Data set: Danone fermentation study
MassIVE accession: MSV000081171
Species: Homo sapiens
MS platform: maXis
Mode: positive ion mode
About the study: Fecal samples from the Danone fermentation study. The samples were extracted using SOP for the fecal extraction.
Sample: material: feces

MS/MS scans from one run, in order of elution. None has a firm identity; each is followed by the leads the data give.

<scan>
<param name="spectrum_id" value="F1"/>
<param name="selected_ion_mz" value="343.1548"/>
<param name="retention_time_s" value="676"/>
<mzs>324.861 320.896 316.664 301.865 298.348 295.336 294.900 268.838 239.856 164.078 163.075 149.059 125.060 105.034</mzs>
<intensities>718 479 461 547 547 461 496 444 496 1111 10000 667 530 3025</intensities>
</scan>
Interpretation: Likely Di(propylene glycol) dibenzoate, CC(COCC(C)OC(=O)c1ccccc1)OC(=O)c1ccccc1 or a close isomer (C20H22O5, [M+H]+).
Structure candidates for C20H22O5 [M+H]+, most likely first: Di(propylene glycol) dibenzoate, CC(COCC(C)OC(=O)c1ccccc1)OC(=O)c1ccccc1 0.49 | 2-(2-benzoyloxypropoxy)propyl benzoate, CC(COC(=O)c1ccccc1)OCC(C)OC(=O)c1ccccc1 0.07 | 3-(3-benzoyloxypropoxy)propyl benzoate, O=C(OCCCOCCCOC(=O)c1ccccc1)c1ccccc1 0.06 | not listed 0.38
Peak assignments: m/z 163.075 C10H11O2+ | m/z 149.059 C9H9O2+ | m/z 125.060 C7H9O2+ | m/z 105.034 C7H5O+

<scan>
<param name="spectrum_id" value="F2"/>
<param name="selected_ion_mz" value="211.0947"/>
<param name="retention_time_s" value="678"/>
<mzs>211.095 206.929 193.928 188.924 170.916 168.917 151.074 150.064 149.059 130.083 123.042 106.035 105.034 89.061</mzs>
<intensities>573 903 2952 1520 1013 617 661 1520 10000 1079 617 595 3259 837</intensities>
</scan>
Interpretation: Tentative composition C9H16NaO4+. This spectrum alone may not be enough to confirm it.

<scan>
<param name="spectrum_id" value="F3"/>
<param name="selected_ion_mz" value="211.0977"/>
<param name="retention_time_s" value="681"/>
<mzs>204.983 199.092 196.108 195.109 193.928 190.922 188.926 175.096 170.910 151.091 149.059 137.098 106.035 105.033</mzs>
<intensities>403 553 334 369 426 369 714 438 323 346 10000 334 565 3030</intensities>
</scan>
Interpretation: [M+H]+ of C11H14O4, probably 2-(2-Hydroxyethoxy)ethyl benzoate, O=C(OCCOCCO)c1ccccc1.
Structure candidates for C11H14O4 [M+H]+, most likely first: 2-(2-Hydroxyethoxy)ethyl benzoate, O=C(OCCOCCO)c1ccccc1 0.74 | not listed 0.26
Peak assignments: m/z 149.059 C9H9O2+ | m/z 105.033 C7H5O+ benzoyl

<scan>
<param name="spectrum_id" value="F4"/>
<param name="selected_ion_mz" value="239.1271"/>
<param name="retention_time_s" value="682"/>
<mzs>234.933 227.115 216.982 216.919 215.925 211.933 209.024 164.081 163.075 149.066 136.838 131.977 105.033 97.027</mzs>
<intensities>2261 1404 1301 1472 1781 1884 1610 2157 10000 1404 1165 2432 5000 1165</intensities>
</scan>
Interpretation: Tentative composition C13H19O4+. Much of the strong signal is not assigned to this ion.

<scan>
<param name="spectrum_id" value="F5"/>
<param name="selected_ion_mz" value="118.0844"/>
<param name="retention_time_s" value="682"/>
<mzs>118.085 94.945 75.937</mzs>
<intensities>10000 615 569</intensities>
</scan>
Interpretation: Tentative composition C5H12NO2+.

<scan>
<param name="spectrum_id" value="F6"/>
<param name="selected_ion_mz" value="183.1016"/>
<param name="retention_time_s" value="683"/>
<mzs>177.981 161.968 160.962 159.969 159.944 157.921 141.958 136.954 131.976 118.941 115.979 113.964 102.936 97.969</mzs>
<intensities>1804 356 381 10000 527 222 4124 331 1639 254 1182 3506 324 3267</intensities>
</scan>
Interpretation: Likely inorganic or metal-containing ion.

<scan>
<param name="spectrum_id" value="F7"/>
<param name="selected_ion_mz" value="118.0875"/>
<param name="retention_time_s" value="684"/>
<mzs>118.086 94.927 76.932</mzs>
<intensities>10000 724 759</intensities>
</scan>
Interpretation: Tentative composition C5H12NO2+.

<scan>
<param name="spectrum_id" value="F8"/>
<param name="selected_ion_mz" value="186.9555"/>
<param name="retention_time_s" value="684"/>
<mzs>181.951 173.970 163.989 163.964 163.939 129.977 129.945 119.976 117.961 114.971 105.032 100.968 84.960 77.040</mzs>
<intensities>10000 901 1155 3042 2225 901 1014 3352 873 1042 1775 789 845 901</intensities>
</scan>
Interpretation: Likely inorganic or metal-containing ion.

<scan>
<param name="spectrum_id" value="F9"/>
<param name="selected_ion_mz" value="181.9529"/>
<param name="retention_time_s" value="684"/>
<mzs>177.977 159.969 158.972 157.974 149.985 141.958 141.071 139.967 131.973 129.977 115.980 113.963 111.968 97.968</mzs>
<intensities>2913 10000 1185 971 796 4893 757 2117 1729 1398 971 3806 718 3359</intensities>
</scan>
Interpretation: Likely inorganic or metal-containing ion.

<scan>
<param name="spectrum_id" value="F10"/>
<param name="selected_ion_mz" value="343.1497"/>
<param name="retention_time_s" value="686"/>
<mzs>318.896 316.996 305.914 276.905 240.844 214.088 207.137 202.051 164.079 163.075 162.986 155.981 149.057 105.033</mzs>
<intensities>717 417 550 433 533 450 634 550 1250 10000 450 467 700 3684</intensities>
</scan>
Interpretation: Tentative composition C19H23N2O2S+. A better scan would help confirm this.
Peak assignments: m/z 214.088 C10H16NO2S+ | m/z 207.137 C13H19O2+ | m/z 163.075 C10H11O2+ | m/z 105.033 C7H5O+

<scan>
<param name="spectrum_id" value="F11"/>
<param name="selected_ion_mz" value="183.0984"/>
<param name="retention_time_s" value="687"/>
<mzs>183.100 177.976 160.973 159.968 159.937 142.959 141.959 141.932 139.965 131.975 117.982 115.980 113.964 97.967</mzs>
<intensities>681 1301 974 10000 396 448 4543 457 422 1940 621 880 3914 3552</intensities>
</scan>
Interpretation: Likely inorganic or metal-containing ion.

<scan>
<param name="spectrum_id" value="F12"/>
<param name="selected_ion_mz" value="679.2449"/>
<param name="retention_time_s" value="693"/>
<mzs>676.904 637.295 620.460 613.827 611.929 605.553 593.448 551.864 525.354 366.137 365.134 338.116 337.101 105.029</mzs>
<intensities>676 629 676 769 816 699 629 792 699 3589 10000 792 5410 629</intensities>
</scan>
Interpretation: Likely formula C35H34N8O5S ([M+H]+, ion C35H35N8O5S+).
Structure candidates for C35H34N8O5S [M+H]+, most likely first: [C-]#[N+]C(=Cc1cc2c(s1)-c1ccc(N(C)CCOC(=O)NCc3ccc(COc4nc(N)nc5nc[nH]c45)cc3)cc1C2(C)C)C(=O)OC 0.31 | COC(=O)C(C#N)=Cc1cc2c(s1)-c1ccc(N(C)CCOC(=O)NCc3ccc(COc4nc(N)nc5nc[nH]c45)cc3)cc1C2(C)C 0.12 | not listed 0.57
Peak assignments: m/z 105.029 C2H5N2O3+

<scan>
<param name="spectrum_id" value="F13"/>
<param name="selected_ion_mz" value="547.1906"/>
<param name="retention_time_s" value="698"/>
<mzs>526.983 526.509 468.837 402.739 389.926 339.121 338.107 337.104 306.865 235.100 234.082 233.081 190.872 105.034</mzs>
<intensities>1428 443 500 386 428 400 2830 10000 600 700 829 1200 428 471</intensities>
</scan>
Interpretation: Tentative composition C30H31N2O6S+. A better scan would help confirm this.
Peak assignments: m/z 337.104 C24H17S+ | m/z 235.100 C10H19O4S+ | m/z 233.081 C13H13O4+ | m/z 105.034 C7H5O+

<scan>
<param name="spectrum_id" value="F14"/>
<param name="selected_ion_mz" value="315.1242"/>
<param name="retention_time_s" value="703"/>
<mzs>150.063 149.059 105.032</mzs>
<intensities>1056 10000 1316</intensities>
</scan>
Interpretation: Likely Diethylene glycol dibenzoate, O=C(OCCOCCOC(=O)c1ccccc1)c1ccccc1 or a close isomer (C18H18O5, [M+H]+).
Structure candidates for C18H18O5 [M+H]+, most likely first: Diethylene glycol dibenzoate, O=C(OCCOCCOC(=O)c1ccccc1)c1ccccc1 0.42 | not listed 0.58
Peak assignments: m/z 149.059 C9H9O2+ | m/z 105.032 C7H5O+

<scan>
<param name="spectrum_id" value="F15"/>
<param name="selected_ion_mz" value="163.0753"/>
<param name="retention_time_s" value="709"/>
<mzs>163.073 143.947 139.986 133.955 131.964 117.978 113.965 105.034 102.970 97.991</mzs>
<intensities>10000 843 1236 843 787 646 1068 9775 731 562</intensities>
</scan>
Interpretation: Formula candidates: C10H11O2+ (30% of fragment height). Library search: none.

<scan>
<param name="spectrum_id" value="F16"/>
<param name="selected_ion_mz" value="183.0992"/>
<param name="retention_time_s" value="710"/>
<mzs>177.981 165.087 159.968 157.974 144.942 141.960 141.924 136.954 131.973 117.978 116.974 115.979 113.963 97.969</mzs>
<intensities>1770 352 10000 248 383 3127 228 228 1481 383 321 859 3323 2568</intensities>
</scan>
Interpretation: Likely inorganic or metal-containing ion.

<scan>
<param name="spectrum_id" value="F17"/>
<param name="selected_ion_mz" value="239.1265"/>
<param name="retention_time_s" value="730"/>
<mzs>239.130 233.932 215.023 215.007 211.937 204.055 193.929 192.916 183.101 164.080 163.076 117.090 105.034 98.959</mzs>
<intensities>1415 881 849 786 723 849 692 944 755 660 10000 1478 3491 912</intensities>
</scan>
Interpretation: Likely formula C13H18O4 ([M+H]+, ion C13H19O4+). A better scan would help confirm this.
Structure candidates for C13H18O4 [M+H]+, most likely first: 1-(2-hydroxypropoxy)propan-2-yl benzoate, CC(O)COCC(C)OC(=O)c1ccccc1 0.29 | 1-(1-hydroxypropan-2-yloxy)propan-2-yl benzoate, CC(CO)OCC(C)OC(=O)c1ccccc1 0.06 | not listed 0.65
Peak assignments: m/z 239.130 C13H19O4+ precursor | m/z 183.101 C10H15O3+ | m/z 163.076 C10H11O2+ | m/z 117.090 C6H13O2+

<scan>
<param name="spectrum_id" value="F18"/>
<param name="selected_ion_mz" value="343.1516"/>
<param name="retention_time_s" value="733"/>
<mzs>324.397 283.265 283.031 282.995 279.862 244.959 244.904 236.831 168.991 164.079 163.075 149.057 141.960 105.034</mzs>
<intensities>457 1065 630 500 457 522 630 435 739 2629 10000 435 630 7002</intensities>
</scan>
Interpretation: Likely Di(propylene glycol) dibenzoate, CC(COCC(C)OC(=O)c1ccccc1)OC(=O)c1ccccc1 or a close isomer (C20H22O5, [M+H]+). A better scan would help confirm this.
Structure candidates for C20H22O5 [M+H]+, most likely first: Di(propylene glycol) dibenzoate, CC(COCC(C)OC(=O)c1ccccc1)OC(=O)c1ccccc1 0.35 | 2-(2-benzoyloxypropoxy)propyl benzoate, CC(COC(=O)c1ccccc1)OCC(C)OC(=O)c1ccccc1 0.08 | 3-(3-benzoyloxypropoxy)propyl benzoate, O=C(OCCCOCCCOC(=O)c1ccccc1)c1ccccc1 0.07 | 2-(1-benzoyloxypropan-2-yloxy)propyl benzoate, CC(COC(=O)c1ccccc1)OC(C)COC(=O)c1ccccc1 0.06 | not listed 0.44
Peak assignments: m/z 163.075 C10H11O2+ | m/z 105.034 C7H5O+

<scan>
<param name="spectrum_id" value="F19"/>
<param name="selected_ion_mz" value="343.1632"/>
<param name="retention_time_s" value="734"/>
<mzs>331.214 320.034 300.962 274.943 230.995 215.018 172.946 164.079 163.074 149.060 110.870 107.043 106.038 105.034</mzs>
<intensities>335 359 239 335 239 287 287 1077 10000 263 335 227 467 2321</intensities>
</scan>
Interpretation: Formula candidates: C19H23N2O4+ (49% of fragment height). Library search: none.

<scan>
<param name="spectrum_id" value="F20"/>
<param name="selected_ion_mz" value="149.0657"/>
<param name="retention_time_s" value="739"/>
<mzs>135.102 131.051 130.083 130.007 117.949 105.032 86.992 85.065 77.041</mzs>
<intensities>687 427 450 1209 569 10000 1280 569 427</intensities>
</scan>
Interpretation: No formula scored well. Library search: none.

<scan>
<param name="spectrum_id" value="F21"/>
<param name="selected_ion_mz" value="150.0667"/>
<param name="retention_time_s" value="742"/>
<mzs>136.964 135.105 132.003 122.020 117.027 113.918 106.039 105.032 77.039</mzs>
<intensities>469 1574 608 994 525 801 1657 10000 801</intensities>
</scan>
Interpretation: Ion formula C7H8N3O+; adduct and structure open. A better scan would help confirm this.
Structure candidates for C7H7N3O [M+H]+, most likely first: N-diazenylbenzamide, N=NNC(=O)c1ccccc1 0.11 | not listed 0.89
Peak assignments: m/z 105.032 C5H3N3+• | m/z 77.039 C6H5+

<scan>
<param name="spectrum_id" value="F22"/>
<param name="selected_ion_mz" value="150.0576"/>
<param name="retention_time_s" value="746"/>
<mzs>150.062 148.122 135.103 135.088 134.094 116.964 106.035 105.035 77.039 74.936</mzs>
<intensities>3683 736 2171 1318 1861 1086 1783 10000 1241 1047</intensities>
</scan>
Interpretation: Tentative composition C5H12NO2S+.

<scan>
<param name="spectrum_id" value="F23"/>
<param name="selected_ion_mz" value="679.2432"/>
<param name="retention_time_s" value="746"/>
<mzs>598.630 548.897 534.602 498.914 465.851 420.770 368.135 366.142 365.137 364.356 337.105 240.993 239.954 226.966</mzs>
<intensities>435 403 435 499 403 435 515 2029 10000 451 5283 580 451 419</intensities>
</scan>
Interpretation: Likely formula C35H34N8O5S ([M+H]+, ion C35H35N8O5S+). A better scan would help confirm this.
Structure candidates for C35H34N8O5S [M+H]+, most likely first: [C-]#[N+]C(=Cc1cc2c(s1)-c1ccc(N(C)CCOC(=O)NCc3ccc(COc4nc(N)nc5nc[nH]c45)cc3)cc1C2(C)C)C(=O)OC 0.21 | COC(=O)C(C#N)=Cc1cc2c(s1)-c1ccc(N(C)CCOC(=O)NCc3ccc(COc4nc(N)nc5nc[nH]c45)cc3)cc1C2(C)C 0.09 | not listed 0.70
Peak assignments: m/z 368.135 C18H18N5O4+

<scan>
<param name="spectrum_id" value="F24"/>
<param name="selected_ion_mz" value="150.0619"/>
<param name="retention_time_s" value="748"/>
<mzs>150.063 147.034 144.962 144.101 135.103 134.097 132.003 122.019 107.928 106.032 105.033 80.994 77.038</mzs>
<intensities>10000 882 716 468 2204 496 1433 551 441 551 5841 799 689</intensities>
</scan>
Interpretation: No formula scored well. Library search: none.

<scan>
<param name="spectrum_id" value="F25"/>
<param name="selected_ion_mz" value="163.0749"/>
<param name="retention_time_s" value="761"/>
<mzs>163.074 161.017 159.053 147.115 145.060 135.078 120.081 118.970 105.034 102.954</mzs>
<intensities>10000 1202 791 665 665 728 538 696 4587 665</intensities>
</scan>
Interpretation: Formula candidates: C10H11O2+ (24% of fragment height). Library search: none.

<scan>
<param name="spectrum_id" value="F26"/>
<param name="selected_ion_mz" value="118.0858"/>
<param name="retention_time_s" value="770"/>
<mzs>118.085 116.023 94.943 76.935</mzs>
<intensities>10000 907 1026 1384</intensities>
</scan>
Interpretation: Tentative composition C5H12NO2+. A better scan would help confirm this.

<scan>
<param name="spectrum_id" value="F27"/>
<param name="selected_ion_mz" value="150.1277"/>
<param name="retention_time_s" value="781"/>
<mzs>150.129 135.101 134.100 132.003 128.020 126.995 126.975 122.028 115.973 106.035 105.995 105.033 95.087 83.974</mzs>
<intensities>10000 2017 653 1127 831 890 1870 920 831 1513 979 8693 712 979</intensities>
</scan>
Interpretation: Tentative composition C10H16N+. A better scan would help confirm this.
